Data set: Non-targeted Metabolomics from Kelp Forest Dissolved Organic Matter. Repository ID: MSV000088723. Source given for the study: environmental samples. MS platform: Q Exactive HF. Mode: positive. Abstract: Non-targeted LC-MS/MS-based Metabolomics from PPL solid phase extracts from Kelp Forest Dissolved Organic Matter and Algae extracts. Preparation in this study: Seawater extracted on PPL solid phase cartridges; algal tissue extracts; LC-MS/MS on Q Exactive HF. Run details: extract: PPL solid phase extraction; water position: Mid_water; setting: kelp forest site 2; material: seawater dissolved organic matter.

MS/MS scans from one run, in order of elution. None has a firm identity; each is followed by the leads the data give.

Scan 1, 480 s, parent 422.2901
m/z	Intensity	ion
55.0550	2.2
56.9439	2.3
57.0706	9.7	C4H9+
74.0970	100.0	C4H12N+
83.0497	2.5
83.0861	11.8	C6H11+
111.0443	12.8	C6H7O2+
111.0807	7.9	C7H11O+
115.0752	5.9	C6H11O2+
129.0553	2.5
139.0756	3.8
143.0705	3.2
157.0852	5.1
175.0957	2.6
185.0810	2.7
189.1125	8.3	C9H17O4+
193.1254	2.8
213.1116	4.0
217.1073	5.0	C10H17O5+
245.1383	8.6	C12H21O5+
387.2013	10.1
Annotation: Best ion formula, uncertain: C24H40NO5+.

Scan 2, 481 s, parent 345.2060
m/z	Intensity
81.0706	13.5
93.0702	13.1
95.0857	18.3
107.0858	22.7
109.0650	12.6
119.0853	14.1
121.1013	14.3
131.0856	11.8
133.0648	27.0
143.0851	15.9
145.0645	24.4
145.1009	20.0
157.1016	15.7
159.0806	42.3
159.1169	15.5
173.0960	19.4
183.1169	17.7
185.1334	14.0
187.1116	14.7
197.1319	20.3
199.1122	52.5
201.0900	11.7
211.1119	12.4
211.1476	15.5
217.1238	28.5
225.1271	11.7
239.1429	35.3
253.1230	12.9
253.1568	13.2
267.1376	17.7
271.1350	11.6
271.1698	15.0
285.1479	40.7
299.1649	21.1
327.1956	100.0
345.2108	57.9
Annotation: Losses from the precursor: H2O to 327.1956, C2H6O to 299.1649. Formula candidates: C21H29O4+ 0.94. If C21H29O4+: assigned ions: 327.1956 C21H27O3+, 299.1649 C19H23O3+, 271.1698 C18H23O2+, 239.1429 C17H19O+, 225.1271 C16H17O+, 217.1238 C14H17O2+, 211.1119 C15H15O+, 199.1122 C14H15O+, 187.1116 C13H15O+, 185.1334 C14H17+, 183.1169 C14H15+, 173.0960 C12H13O+, 159.1169 C12H15+, 159.0806 C11H11O+, 157.1016 C12H13+, 145.1009 C11H13+, 145.0645 C10H9O+, 143.0851 C11H11+, 133.0648 C9H9O+, 131.0856 C10H11+, 121.1013 C9H13+, 119.0853 C9H11+, 109.0650 C7H9O+, 107.0858 C8H11+, 95.0857 C7H11+, 93.0702 C7H9+, 81.0706 C6H9+. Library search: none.

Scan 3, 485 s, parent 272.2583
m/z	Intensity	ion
57.0706	14.1	C4H9+
58.0658	31.9	C3H8N+
68.0624	1.0
71.0861	8.1	C5H11+
85.1017	3.8	C6H13+
102.0554	1.0
104.0709	37.5	C4H10NO2+
272.2582	100.0	C16H34NO2+ (precursor)
Annotation: [M+H]+ of C16H33NO2; probably 2-(Dodecyldimethylammonio)acetate, CCCCCCCCCCCC[N+](C)(C)CC(=O)[O-] or a near isomer. Class: Carboxylic acids and derivatives.
Possible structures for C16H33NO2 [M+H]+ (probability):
  2-(Dodecyldimethylammonio)acetate, CCCCCCCCCCCC[N+](C)(C)CC(=O)[O-] (0.82)
  not listed (0.18)

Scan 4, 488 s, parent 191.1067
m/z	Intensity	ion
57.0344	4.5	C3H5O+
69.0704	5.4	C5H9+
80.9455	10.4
91.0547	7.7	C7H7+
93.0702	11.7	C7H9+ loss of C5H6O2
95.0860	6.8	C7H11+ loss of C5H4O2
98.9561	10.8
105.0701	15.0	C8H9+ loss of C4H6O2
107.0494	4.2	C7H7O+ loss of C5H8O
107.0859	19.4	C8H11+ loss of C4H4O2
109.0652	7.0	C7H9O+ loss of C5H6O
116.9665	43.3
117.0701	16.0	C9H9+ loss of C3H6O2
119.0853	8.0	C9H11+ loss of C3H4O2
121.0652	6.3	C8H9O+ loss of C4H6O
121.1013	11.9	C9H13+ loss of C3H2O2
130.0780	4.5
131.0859	25.3	C10H11+ loss of C2H4O2
133.1013	9.0	C10H13+ loss of C2H2O2
135.0805	14.8	C9H11O+ loss of C3H4O
135.1167	9.9	C10H15+ loss of C2O2
139.9821	73.8
144.9611	10.0
145.1012	62.0	C11H13+ loss of CH2O2
147.0805	4.9	C10H11O+ loss of C2H4O
147.1161	7.5
149.0591	8.2
149.0961	11.1	C10H13O+ loss of C2H2O
149.1325	5.6
154.9693	15.5
163.0752	10.6	C10H11O2+ loss of C2H4
163.1118	14.6	C11H15O+ loss of CO
167.9771	100.0
173.0962	80.2	C12H13O+ loss of H2O
173.1323	11.3
191.1066	83.1	C12H15O2+ (precursor)
Annotation: The ion is C12H15O2+.
Possible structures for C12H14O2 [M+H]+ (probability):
  Ligustilide, CCCC=C1OC(=O)C2=C1CCC=C2 (0.14)
  not listed (0.86)

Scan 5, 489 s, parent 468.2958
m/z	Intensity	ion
57.0705	10.5	C4H9+
58.0659	3.0
74.0970	100.0	C4H12N+
81.0706	2.4
91.0548	3.2
93.0706	2.2
100.1121	2.5
121.1014	2.5
142.0795	2.2
236.1516	2.5
318.1795	2.9
Annotation: Best ion formula, uncertain: C25H42NO7+. This scan alone may not settle the call.

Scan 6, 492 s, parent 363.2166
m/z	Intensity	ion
69.0340	7.4	C4H5O+
69.0704	6.1	C5H9+
74.0973	7.6
81.0703	8.3	C6H9+
85.0654	7.9	C5H9O+
93.0704	6.6	C7H9+
95.0858	7.9	C7H11+
105.0701	7.9	C8H9+
107.0859	27.1	C8H11+
109.0653	7.9	C7H9O+
109.1014	6.5	C8H13+
119.0859	10.1	C9H11+
121.1013	8.5	C9H13+
123.0804	6.5	C8H11O+
125.0964	32.8	C8H13O+
133.1015	12.5	C10H13+
135.0803	6.8	C9H11O+
143.0857	10.7	C11H11+
145.1014	15.1	C11H13+
147.0806	9.6	C10H11O+
157.1015	7.7	C12H13+
159.0805	7.3	C11H11O+
159.1171	9.9	C12H15+
161.0963	34.9	C11H13O+
173.0962	8.3	C12H13O+
187.1125	9.9	C13H15O+
189.0910	32.1	C12H13O2+
191.1063	6.5	C12H15O2+
199.1114	8.4	C14H15O+
211.1118	7.0
211.1474	6.5
221.1171	100.0	C13H17O3+
257.1547	6.8	C17H21O2+
271.1690	7.7
285.1492	7.0	C18H21O3+ loss of C3H10O2
345.2064	24.9	C21H29O4+ loss of H2O
Annotation: Ion C21H31O5+, likely [M+H]+ of C21H30O5; structure open.

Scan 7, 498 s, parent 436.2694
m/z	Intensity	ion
57.0707	7.0	C4H9+
58.0610	3.0
69.0342	4.7	C4H5O+
69.0707	3.3
74.0970	100.0	C4H12N+
81.0704	3.3
92.9405	2.9
104.0835	3.4
161.0966	4.4	C11H13O+
164.1069	9.7	C10H14NO+
205.1219	6.8	C13H17O2+
217.8484	13.4
303.3367	3.8
400.2491	10.5	C24H34NO4+ loss of 2 H2O
418.2590	6.9	C24H36NO5+ loss of H2O
Annotation: Best ion formula, uncertain: C24H38NO6+.

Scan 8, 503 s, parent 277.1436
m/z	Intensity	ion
57.0707	16.9	C4H9+
69.0705	9.8	C5H9+
81.0703	15.1	C6H9+
93.0703	19.1	C7H9+
95.0860	14.1	C7H11+
105.0703	11.4	C8H9+
107.0858	15.6	C8H11+
119.0857	16.6	C9H11+
121.1015	15.0	C9H13+
123.0803	10.7	C8H11O+
133.1014	15.0	C10H13+
137.0599	21.4	C8H9O2+
143.0856	11.5	C11H11+
145.1012	14.2	C11H13+
147.1172	10.3	C11H15+
149.0959	12.8	C10H13O+
151.0747	9.9
157.1014	18.6	C12H13+
159.1170	12.2	C12H15+
161.0963	15.0	C11H13O+
165.0915	11.3	C10H13O2+
171.1170	17.7	C13H15+
175.1113	21.4	C12H15O+
179.1069	19.5	C11H15O2+ loss of C5H6O2
189.0908	19.6	C12H13O2+ loss of C4H8O2
189.1275	17.8	C13H17O+ loss of C3H4O3
199.1120	16.2	C14H15O+ loss of C2H6O3
203.1064	23.8	C13H15O2+ loss of C3H6O2
213.1276	10.3	C15H17O+ loss of CH2O2 + H2O
217.1230	23.0	C14H17O2+ loss of C2H4O2
217.1587	15.4
231.1385	34.3	C15H19O2+ loss of CH2O2
235.1692	100.0
259.1333	25.8	C16H19O3+ loss of H2O
259.1668	10.1
277.1439	18.3	C16H21O4+ (precursor)
Annotation: The ion is C16H21O4+.
